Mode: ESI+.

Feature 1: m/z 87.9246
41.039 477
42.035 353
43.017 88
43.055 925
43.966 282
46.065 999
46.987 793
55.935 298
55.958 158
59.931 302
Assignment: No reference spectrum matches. No formula scored well.

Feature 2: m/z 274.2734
70.066 47 C4H8N+
88.076 124 C4H10NO+
100.112 58 C6H14N+
106.085 92 C4H12NO2+
162.950 25
165.872 112
169.866 42
200.967 25
212.238 29 C14H30N+ loss of C2H6O2
274.273 999 C16H36NO2+ (precursor)
Assignment: Composition C16H36NO2+; not identified further.
Chance of each structure: Palmitic acid, CCCCCCCCCCCCCCCC(=O)O as [M+NH4]+, p=30%; Lauryldiethanolamine, CCCCCCCCCCCCN(CCO)CCO as [M+H]+, p=12%; none of these, p=58%

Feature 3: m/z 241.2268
57.069 210 C4H9+
69.069 337 C5H9+
71.086 206 C5H11+
72.936 177
73.039 999 C2H5N2O+
111.114 231
171.148 260 C9H19N2O+ loss of C5H10
194.878 162
198.220 964 C13H28N+ loss of HNCO
241.223 176
Assignment: C14H29N2O+; most likely C14H28N2O as [M+H]+. No structure assigned.
Chance of each structure for C14H28N2O [M+H]+: 5,5-dipentyl-1,3-diazinan-2-one, CCCCCC1(CCCCC)CNC(=O)NC1, p=8%; 4-undecylimidazolidin-2-one, CCCCCCCCCCCC1CNC(=O)N1, p=8%; none of these, p=84%

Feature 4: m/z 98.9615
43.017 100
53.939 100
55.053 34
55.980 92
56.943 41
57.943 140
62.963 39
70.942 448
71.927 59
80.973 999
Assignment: Reads as inorganic or metal-containing ion.

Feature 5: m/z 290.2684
56.050 269 C3H6N+
58.066 140
85.101 164 C6H13+
86.061 162
88.075 154 C4H10NO+
118.086 190 C5H12NO2+
122.081 265 C4H12NO3+
164.874 106
242.246 919 C15H32NO+ loss of CH4O2
290.268 999 C16H36NO3+ (precursor)
Assignment: C16H36NO3+; most likely C16H35NO3 as [M+H]+. No structure assigned. Likely class: Organonitrogen compounds.
Chance of each structure for C16H35NO3 [M+H]+: N,N-bis(2-hydroxyethyl)dodecan-1-amine oxide, CCCCCCCCCCCC[N+]([O-])(CCO)CCO, p=49%; none of these, p=51%

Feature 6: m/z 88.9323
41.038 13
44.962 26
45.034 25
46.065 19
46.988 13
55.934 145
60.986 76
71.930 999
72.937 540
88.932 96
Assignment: Reads as inorganic or metal-containing ion.

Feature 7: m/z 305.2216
51.024 47
57.070 999 C4H9+
133.065 158 C9H9O+
189.127 704 C13H17O+
190.129 60
232.825 30
233.185 25
245.189 197 C17H25O+ loss of CH4N2O
277.215 39
305.221 280 C18H29N2O2+ (precursor)
Assignment: C18H29N2O2+; most likely C18H28N2O2 as [M+H]+. No structure assigned.

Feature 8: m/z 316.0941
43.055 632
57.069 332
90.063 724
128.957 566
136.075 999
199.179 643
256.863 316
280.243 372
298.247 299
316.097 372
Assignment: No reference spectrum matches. No formula scored well. By mass alone: 57.069 C4H9+, 43.055 C3H7+.

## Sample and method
Organism or sample type: Homo sapiens
MS platform: 6545 Q-TOF LC/MS
Data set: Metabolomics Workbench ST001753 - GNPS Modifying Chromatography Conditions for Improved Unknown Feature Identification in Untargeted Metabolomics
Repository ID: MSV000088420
